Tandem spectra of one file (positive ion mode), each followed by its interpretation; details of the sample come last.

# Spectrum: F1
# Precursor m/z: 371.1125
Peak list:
335.0933 <9> = C20H15O5+ (2 H2O lost)
305.0815 <15> = C19H13O4+ (CH6O3 lost)
293.0792 <16>
277.0896 <11>
275.0679 <8>
247.0749 <14>
235.0753 <11> = C16H11O2+
203.0692 <13>
187.0753 <10> = C12H11O2+
186.0669 <24>
185.0594 <53> = C12H9O2+
173.0578 <24>
157.0638 <8>
151.0387 <64> = C8H7O3+
143.0504 <11> = C10H7O+
136.0471 <15>
135.0451 <100> = C8H7O2+
131.0489 <7> = C9H7O+
$$$$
[M+H]+ of C20H18O7; a weak lead is Oc1c(C2OCC3C(c4ccc5c(c4)OCO5)OCC23)ccc2c1OCO2 or something close to it. Confidence 0.51. RT 4.5 min.
Chance of each structure for C20H18O7 [M+H]+: sesamolin, c1cc2c(cc1OC1OCC3C(c4ccc5c(c4)OCO5)OCC13)OCO2 (30%) | Episesaminol, Oc1cc2c(cc1C1OCC3C(c4ccc5c(c4)OCO5)OCC13)OCO2 (30%) | Oc1cc(C2OCC3C(c4ccc5c(c4)OCO5)OCC23)cc2c1OCO2 (5%) | Oc1c(C2OCC3C(c4ccc5c(c4)OCO5)OCC23)ccc2c1OCO2 (5%) | c1cc2c(cc1C1OCC3C(COC3c3ccc4c(c3)OCO4)O1)OCO2 (5%) | none of these (25%)

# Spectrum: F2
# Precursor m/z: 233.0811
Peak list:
187.0704 <8>
186.0668 <21>
185.0602 <60> = C12H9O2+ (CH4O2 lost)
173.0606 <81> = C11H9O2+ (C2H4O2 lost)
159.0436 <6> = C10H7O2+ (C3H6O2 lost)
157.0632 <26>
156.0571 <8>
155.0603 <14>
145.0663 <8>
143.0490 <46> = C10H7O+ (C3H6O3 lost)
136.0475 <9>
135.0448 <100> = C8H7O2+ (C5H6O2 lost)
129.0704 <42> = C10H9+
128.0635 <20>
127.0559 <5>
117.0713 <6>
116.0600 <6>
115.0548 <49> = C9H7+
$$$$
C13H13O4+; most likely C13H12O4 as [M+H]+. No structure assigned. Confidence 0.76. RT 4.5 min.
Chance of each structure: Samin, OC1OCC2C(c3ccc4c(c3)OCO4)OCC12 as [M+H-H2O]+ (8%) | O=C1CC(C=Cc2ccc3c(c2)OCO3)CO1 as [M+H]+ (in silico) (4%) | 5-(1,3-benzodioxol-5-yl)-3-methylpenta-2,4-dienoic acid, CC(C=Cc1ccc2c(c1)OCO2)=CC(=O)O as [M+H]+ (4%) | none of these (84%)

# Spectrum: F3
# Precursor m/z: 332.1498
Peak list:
150.0650 <11>
149.0602 <100> = C9H9O2+
149.0347 <5>
105.0345 <20> = C7H5O+
$$$$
Likely Diethylene glycol dibenzoate, O=C(OCCOCCOC(=O)c1ccccc1)c1ccccc1 or a close isomer (C18H18O5, [M+NH4]+). Likely class: Benzene and substituted derivatives. Confidence 0.89. RT 0.8 min.
Chance of each structure for C18H18O5 [M+NH4]+: Diethylene glycol dibenzoate, O=C(OCCOCCOC(=O)c1ccccc1)c1ccccc1 (49%) | none of these (51%)

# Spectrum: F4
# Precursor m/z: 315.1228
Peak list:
189.0122 <5>
150.0632 <16>
149.0605 <100> = C9H9O2+ (*CCOC(=O)c1ccccc1)
106.0378 <6>
105.0337 <29> = C7H5O+ benzoyl
$$$$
Likely Diethylene glycol dibenzoate, O=C(OCCOCCOC(=O)c1ccccc1)c1ccccc1 (C18H18O5, [M+H]+). Confidence 0.84. RT 1.7 min.
Chance of each structure for C18H18O5 [M+H]+: Diethylene glycol dibenzoate, O=C(OCCOCCOC(=O)c1ccccc1)c1ccccc1 (84%) | none of these (16%)

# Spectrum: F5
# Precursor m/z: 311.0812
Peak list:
311.0807 <18> = C12H15N4O4S+ (precursor)
245.1033 <11> = C12H13N4O2+ (H2O2S lost)
230.0800 <4>
218.0233 <7> = C6H8N3O4S+ (*S(=O)(=O)Nc1cc(OC)nc(OC)n1)
173.0583 <8>
157.0796 <6>
157.0151 <2>
156.0773 <100> = C6H10N3O2+ (*Nc1cc(OC)nc(OC)n1)
156.0118 <37> = C6H6NO2S+ (*S(=O)(=O)c1ccc(N)cc1)
155.0691 <7>
154.0618 <12> = C6H8N3O2+ (*Nc1cc(OC)nc(OC)n1)
141.0536 <5>
127.0502 <3>
125.0589 <3>
110.0607 <3>
109.0480 <2>
108.0451 <35> = C6H6NO+
92.0505 <17> = C6H6N+ (*c1ccc(N)cc1)
$$$$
Likely Sulfadimethoxine, COc1cc(NS(=O)(=O)c2ccc(N)cc2)nc(OC)n1 (C12H14N4O4S, [M+H]+). Likely class: Benzene and substituted derivatives. Confidence 0.79. RT 4.4 min.
Chance of each structure for C12H14N4O4S [M+H]+: Sulfadimethoxine, COc1cc(NS(=O)(=O)c2ccc(N)cc2)nc(OC)n1 (79%) | sulphamoprine, COc1cc(OC)nc(NS(=O)(=O)c2ccc(N)cc2)n1 (9%) | Sulfadoxine, COc1ncnc(NS(=O)(=O)c2ccc(N)cc2)c1OC (5%) | none of these (7%)

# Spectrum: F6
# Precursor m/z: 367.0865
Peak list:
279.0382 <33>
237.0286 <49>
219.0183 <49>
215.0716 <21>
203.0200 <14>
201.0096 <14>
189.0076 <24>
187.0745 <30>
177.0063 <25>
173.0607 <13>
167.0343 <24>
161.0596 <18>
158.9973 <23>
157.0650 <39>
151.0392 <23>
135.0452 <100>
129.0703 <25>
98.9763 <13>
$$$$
Probably not a sample metabolite as such: calcium adduct ion, CaC7H23N2O12+. Confidence 0.55. RT 4.5 min.

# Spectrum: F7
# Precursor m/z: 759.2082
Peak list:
759.2104 <100> = C34H40NaO18+ (precursor)
527.1383 <5> = C21H28NaO14+
389.1042 <8> = C23H17O6+
388.0945 <8> = C23H16O6+•
353.1059 <2> = C11H22NaO11+
347.0981 <2> = C14H19O10+
$$$$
C34H40NaO18+; most likely C34H40O18 as [M+Na]+. No structure assigned. Likely class: Lignan glycosides. Another ion of the same compound would help confirm this. Confidence 0.86. RT 4.8 min.

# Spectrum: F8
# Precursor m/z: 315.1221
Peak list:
150.0635 <10>
149.0601 <100> = C9H9O2+ (*CCOC(=O)c1ccccc1)
131.0015 <5>
105.0343 <24> = C7H5O+ benzoyl
95.0501 <4> = C6H7O+
$$$$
Likely Diethylene glycol dibenzoate, O=C(OCCOCCOC(=O)c1ccccc1)c1ccccc1 (C18H18O5, [M+H]+). Confidence 0.84. RT 4.3 min.
Chance of each structure for C18H18O5 [M+H]+: Diethylene glycol dibenzoate, O=C(OCCOCCOC(=O)c1ccccc1)c1ccccc1 (84%) | none of these (16%)

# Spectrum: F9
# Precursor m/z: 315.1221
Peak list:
241.0049 <5>
189.0576 <6>
150.0608 <10>
149.0604 <100> = C9H9O2+ (*CCOC(=O)c1ccccc1)
135.0443 <5> = C8H7O2+ (*COC(=O)c1ccccc1)
105.0339 <35> = C7H5O+ benzoyl
$$$$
Likely Diethylene glycol dibenzoate, O=C(OCCOCCOC(=O)c1ccccc1)c1ccccc1 (C18H18O5, [M+H]+). Confidence 0.84. RT 4.9 min.
Chance of each structure for C18H18O5 [M+H]+: Diethylene glycol dibenzoate, O=C(OCCOCCOC(=O)c1ccccc1)c1ccccc1 (84%) | none of these (16%)

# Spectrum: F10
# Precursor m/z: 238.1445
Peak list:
238.1440 <13> = C13H20NO3+ (precursor)
179.1269 <12>
178.1228 <100> = C11H16NO+ (C2H4O2 lost)
166.0872 <2>
150.1296 <5>
149.0817 <3>
148.0750 <21>
137.1136 <3>
137.0959 <5> = C9H13O+
136.1121 <30> = C9H14N+
135.1058 <2>
121.0889 <4>
119.0841 <3>
109.0659 <7> = C7H9O+
108.0794 <3>
$$$$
C13H20NO3+; most likely C13H19NO3 as [M+H]+. No structure assigned. This scan alone may not settle the call. Confidence 0.83. RT 5.4 min.

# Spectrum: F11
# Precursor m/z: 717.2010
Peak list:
717.2007 <100> = C32H38NaO17+ (precursor)
485.1284 <4> = C19H26NaO13+
381.0704 <2>
368.0898 <5>
367.0862 <43> = C11H20NaO12+
363.0613 <5>
353.1028 <2> = C20H17O6+
347.0932 <7> = C21H15O5+
344.0838 <2>
233.0806 <2> = C13H13O4+
219.0178 <2>
203.0685 <2> = C10H12NaO3+
191.0388 <2>
187.0746 <3>
177.0073 <2>
158.9964 <2>
145.0488 <2>
135.0436 <5> = C8H7O2+
$$$$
[M+Na]+ of C32H38O17; a weak lead is Sesaminol glucosyl-(1->2)-glucoside, OCC1OC(OC2C(Oc3cc4c(cc3C3OCC5C(c6ccc7c(c6)OCO7)OCC35)OCO4)OC(CO)C(O)C2O)C(O)C(O)C1O or something close to it. Likely class: Lignan glycosides. This scan alone may not settle the call. Confidence 0.51. RT 4.5 min.
Chance of each structure for C32H38O17 [M+Na]+: Sesaminol glucosyl-(1->2)-glucoside, OCC1OC(OC2C(Oc3cc4c(cc3C3OCC5C(c6ccc7c(c6)OCO7)OCC35)OCO4)OC(CO)C(O)C2O)C(O)C(O)C1O (17%) | Neocuscutoside C, OCC1OC(OCC2OC(Oc3cc4c(cc3C3OCC5C(c6ccc7c(c6)OCO7)OCC35)OCO4)C(O)C(O)C2O)C(O)C(O)C1O (4%) | OCC1OC(OC2C(CO)OC(Oc3cc4c(cc3C3OCC5C(c6ccc7c(c6)OCO7)OCC35)OCO4)C(O)C2O)C(O)C(O)C1O (4%) | OCC1OC(OC2C(O)C(CO)OC(Oc3cc4c(cc3C3OCC5C(c6ccc7c(c6)OCO7)OCC35)OCO4)C2O)C(O)C(O)C1O (3%) | none of these (72%)

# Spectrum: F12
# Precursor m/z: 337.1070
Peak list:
337.1071 <12> = C20H17O5+ (precursor)
293.0802 <13>
289.0860 <44> = C19H13O3+ (CH4O2 lost)
279.0662 <13> = C17H11O4+ (C3H6O lost)
277.0870 <14> = C18H13O3+ (C2H4O2 lost)
267.0652 <23> = C16H11O4+ (C4H6O lost)
266.0567 <34>
261.0928 <29> = C18H13O2+ (C2H4O3 lost)
249.0911 <21> = C17H13O2+ (C3H4O3 lost)
247.0780 <12>
231.0813 <19> = C17H11O+
209.0600 <17> = C14H9O2+
203.0842 <29>
187.0785 <12>
185.0607 <31> = C12H9O2+
173.0607 <12> = C11H9O2+
157.0649 <19> = C11H9O+
135.0440 <100> = C8H7O2+
$$$$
Likely Sesamin, c1cc2c(cc1C1OCC3C(c4ccc5c(c4)OCO5)OCC13)OCO2 (C20H18O6, [M+H-H2O]+). Confidence 0.82. RT 6.3 min.
Chance of each structure for C20H18O6 [M+H-H2O]+: Sesamin, c1cc2c(cc1C1OCC3C(c4ccc5c(c4)OCO5)OCC13)OCO2 (82%) | OC1OCC(Cc2ccc3c(c2)OCO3)C1=Cc1ccc2c(c1)OCO2 (4%) | c1cc2c(c(C3OCC4C(c5ccc6c(c5)OCO6)OCC34)c1)OCO2 (3%) | none of these (11%)

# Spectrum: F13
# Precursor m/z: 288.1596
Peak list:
288.1608 <43> = C17H22NO3+ (precursor)
201.0540 <15>
201.0124 <5>
171.0466 <5>
161.0591 <6>
138.0902 <19>
136.0461 <16>
135.0439 <100> = C8H7O2+
$$$$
Composition C17H22NO3+; not identified further. Likely class: Benzodioxoles. This scan alone may not settle the call. Confidence 0.97. RT 6.0 min.

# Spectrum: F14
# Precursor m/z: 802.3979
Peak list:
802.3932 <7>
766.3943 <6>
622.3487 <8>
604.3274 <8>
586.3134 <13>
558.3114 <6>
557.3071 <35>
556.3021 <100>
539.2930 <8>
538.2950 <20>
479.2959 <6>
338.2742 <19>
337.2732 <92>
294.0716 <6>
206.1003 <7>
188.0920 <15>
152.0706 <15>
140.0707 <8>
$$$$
Fragments with one fitting formula: 140.0707 C7H10NO2+. No formula scored well. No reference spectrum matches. RT 6.5 min.

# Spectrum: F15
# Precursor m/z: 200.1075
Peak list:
200.1085 <35> = C13H14NO+ (precursor)
185.0840 <9>
180.0829 <4>
176.9815 <4>
155.0753 <5>
154.0633 <4>
110.0594 <6> = C6H8NO+ (C7H6 lost)
109.0530 <100> = C6H7NO+•
108.0454 <13> = C6H6NO+ (C7H8 lost)
107.0731 <22> = C7H9N+•
106.0663 <22> = C7H8N+ (C6H6O lost)
81.0368 <4>
$$$$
[M+H]+ of C13H13NO; a weak lead is 3-(4-methylanilino)phenol, Cc1ccc(Nc2cccc(O)c2)cc1 or something close to it. Likely class: Benzene and substituted derivatives. Confidence 0.50. RT 5.6 min.

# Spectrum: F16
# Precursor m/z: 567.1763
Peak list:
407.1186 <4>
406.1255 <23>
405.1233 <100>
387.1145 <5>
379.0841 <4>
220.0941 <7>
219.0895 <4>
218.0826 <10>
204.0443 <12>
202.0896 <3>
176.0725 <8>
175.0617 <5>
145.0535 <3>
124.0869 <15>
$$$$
Neutral losses: C6H10O5 to 405.1233. Fragments with one fitting formula: 124.0869 C6H10N3+. No formula scored well. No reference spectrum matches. RT 3.5 min.

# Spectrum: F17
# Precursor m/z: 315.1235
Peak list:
150.0651 <12>
149.0601 <100> = C9H9O2+ (*CCOC(=O)c1ccccc1)
149.0194 <6>
106.0364 <4>
105.0342 <25> = C7H5O+ benzoyl
$$$$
Likely Diethylene glycol dibenzoate, O=C(OCCOCCOC(=O)c1ccccc1)c1ccccc1 (C18H18O5, [M+H]+). Confidence 0.84. RT 3.3 min.
Chance of each structure for C18H18O5 [M+H]+: Diethylene glycol dibenzoate, O=C(OCCOCCOC(=O)c1ccccc1)c1ccccc1 (84%) | none of these (16%)

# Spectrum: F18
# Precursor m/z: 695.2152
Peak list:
354.1055 <17>
353.1023 <68> = C20H17O6+
336.0950 <13>
335.0916 <51> = C20H15O5+
323.0913 <41> = C19H15O5+
305.0816 <17> = C19H13O4+
293.0814 <13> = C18H13O4+
233.0810 <67> = C13H13O4+
215.0708 <21> = C13H11O3+
204.0743 <12>
203.0704 <97> = C12H11O3+
187.0751 <12> = C12H11O2+
186.0654 <14>
185.0599 <60> = C12H9O2+
173.0602 <46> = C11H9O2+
151.0393 <45> = C8H7O3+
145.0498 <28> = C6H9O4+
135.0443 <100> = C8H7O2+
$$$$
[M+H]+ of C32H38O17; a weak lead is OCC1OC(OC2C(O)C(CO)OC(Oc3cc4c(cc3C3OCC5C(c6ccc7c(c6)OCO7)OCC35)OCO4)C2O)C(O)C(O)C1O or something close to it. Likely class: Lignan glycosides. Confidence 0.52. RT 4.5 min.
Chance of each structure for C32H38O17 [M+H]+: Neocuscutoside C, OCC1OC(OCC2OC(Oc3cc4c(cc3C3OCC5C(c6ccc7c(c6)OCO7)OCC35)OCO4)C(O)C(O)C2O)C(O)C(O)C1O (20%) | Sesaminol glucosyl-(1->2)-glucoside, OCC1OC(OC2C(Oc3cc4c(cc3C3OCC5C(c6ccc7c(c6)OCO7)OCC35)OCO4)OC(CO)C(O)C2O)C(O)C(O)C1O (16%) | OCC1OC(OC2C(CO)OC(Oc3cc4c(cc3C3OCC5C(c6ccc7c(c6)OCO7)OCC35)OCO4)C(O)C2O)C(O)C(O)C1O (7%) | OCC1OC(OC2C(O)C(CO)OC(Oc3cc4c(cc3C3OCC5C(c6ccc7c(c6)OCO7)OCC35)OCO4)C2O)C(O)C(O)C1O (4%) | none of these (53%)

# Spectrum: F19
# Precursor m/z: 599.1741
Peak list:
599.1740 <92> = C28H32NaO13+ (precursor)
369.1030 <5>
368.1034 <15>
367.1007 <100> = C15H20NaO9+
227.0518 <2>
162.0293 <7>
136.0448 <2>
135.0448 <5> = C8H7O2+
$$$$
C28H32NaO13+; most likely C28H32O13 as [M+Na]+. No structure assigned. Confidence 0.89. RT 5.3 min.

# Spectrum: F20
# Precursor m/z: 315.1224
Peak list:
173.1200 <6>
155.1075 <7>
150.0649 <13>
149.0604 <100> = C9H9O2+ (*CCOC(=O)c1ccccc1)
137.0941 <5>
109.0993 <7>
106.0379 <5>
105.0349 <32>
$$$$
Likely Diethylene glycol dibenzoate, O=C(OCCOCCOC(=O)c1ccccc1)c1ccccc1 (C18H18O5, [M+H]+). This scan alone may not settle the call. Confidence 0.81. RT 5.5 min.
Chance of each structure for C18H18O5 [M+H]+: Diethylene glycol dibenzoate, O=C(OCCOCCOC(=O)c1ccccc1)c1ccccc1 (81%) | none of these (19%)

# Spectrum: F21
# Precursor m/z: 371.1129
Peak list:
324.0958 <3>
323.0884 <5>
322.0856 <4>
317.0818 <7> = C20H13O4+ (3 H2O lost)
305.0867 <6>
282.0513 <6>
277.0840 <5>
275.0719 <3>
265.0879 <4>
201.0564 <4>
187.0774 <3>
157.0642 <7>
151.0370 <4>
150.0289 <11>
149.0233 <100> = C8H5O3+
135.0447 <19> = C8H7O2+
129.0726 <6>
121.0295 <6> = C7H5O2+
$$$$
[M+H]+ of C20H18O7; a weak lead is OC1OCC2C(c3ccc4c(c3)OCO4)OC(c3ccc4c(c3)OCO4)C12 or something close to it. Confidence 0.50. RT 5.4 min.
Chance of each structure for C20H18O7 [M+H]+: Sesaminone, O=C(c1ccc2c(c1)OCO2)C1COC(c2ccc3c(c2)OCO3)C1CO (15%) | 4-Hydroxysesamin, OC1OC(c2ccc3c(c2)OCO3)C2COC(c3ccc4c(c3)OCO4)C12 (9%) | paulownin, OC12COC(c3ccc4c(c3)OCO4)C1COC2c1ccc2c(c1)OCO2 (7%) | OC1OCC2C(c3ccc4c(c3)OCO4)OC(c3ccc4c(c3)OCO4)C12 (3%) | OC1(c2ccc3c(c2)OCO3)OCC2C(c3ccc4c(c3)OCO4)OCC21 (in silico) (3%) | none of these (63%)

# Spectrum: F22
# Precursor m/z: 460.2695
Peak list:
415.2130 <4> = C24H31O6+ (C2H7N lost)
281.1401 <4> = C15H21O5+
147.0643 <5>
136.0848 <5>
135.0803 <52> = C9H11O+
135.0468 <4>
129.0554 <6> = C6H9O3+
120.0886 <11>
119.0863 <100> = C9H11+
111.0465 <3>
107.0868 <14> = C8H11+
$$$$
Best ion formula, uncertain: C26H38NO6+. This scan alone may not settle the call. Confidence 0.70. RT 6.3 min.

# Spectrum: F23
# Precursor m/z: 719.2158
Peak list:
719.2155 <100> = C32H40NaO17+ (precursor)
717.1981 <10>
503.1062 <3> = C20H23O15+
489.1426 <1>
488.1479 <9>
487.1432 <43> = C19H28NaO13+
381.0705 <2>
363.0629 <1>
347.0957 <5> = C12H20NaO10+
259.0790 <1>
233.0836 <1>
219.0184 <1>
204.0744 <1>
203.0699 <3> = C12H11O3+
177.0092 <1>
158.9944 <1>
136.0480 <2>
135.0450 <13> = C8H7O2+
$$$$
[M+Na]+ of C32H40O17; a weak lead is Sesamolinol 4'-O-b-glucosyl (1->6)-O-b-glucoside, COc1cc(OC2OCC3C(c4ccc5c(c4)OCO5)OCC23)ccc1OC1OC(COC2OC(CO)C(O)C(O)C2O)C(O)C(O)C1O or something close to it. Confidence 0.51. RT 4.5 min.
Chance of each structure for C32H40O17 [M+Na]+: Sesamolinol 4'-O-b-glucosyl (1->6)-O-b-glucoside, COc1cc(OC2OCC3C(c4ccc5c(c4)OCO5)OCC23)ccc1OC1OC(COC2OC(CO)C(O)C(O)C2O)C(O)C(O)C1O (33%) | none of these (67%)

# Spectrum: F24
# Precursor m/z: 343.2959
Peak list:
245.0860 <3>
241.2361 <18>
240.2323 <100> = C15H30NO+
240.1970 <5> = C14H26NO2+
183.1730 <8>
163.0744 <11>
105.0352 <5>
$$$$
Composition C19H39N2O3+; not identified further. Likely class: Carboxylic acids and derivatives. This scan alone may not settle the call. Confidence 0.98. RT 5.7 min.

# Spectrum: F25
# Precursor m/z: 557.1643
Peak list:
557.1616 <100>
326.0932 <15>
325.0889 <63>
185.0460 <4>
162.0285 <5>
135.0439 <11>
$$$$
Composition C26H30NaO12+; not identified further. RT 4.8 min.

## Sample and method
Source given for the study: food metagenome
Acquired on: maXis
Run details: method: C18 reverse phase, positive ESI, maXis Impact HD; extract: ethanol-water; material: food
Study: GFOP - Food - Plate1-26;28
Repository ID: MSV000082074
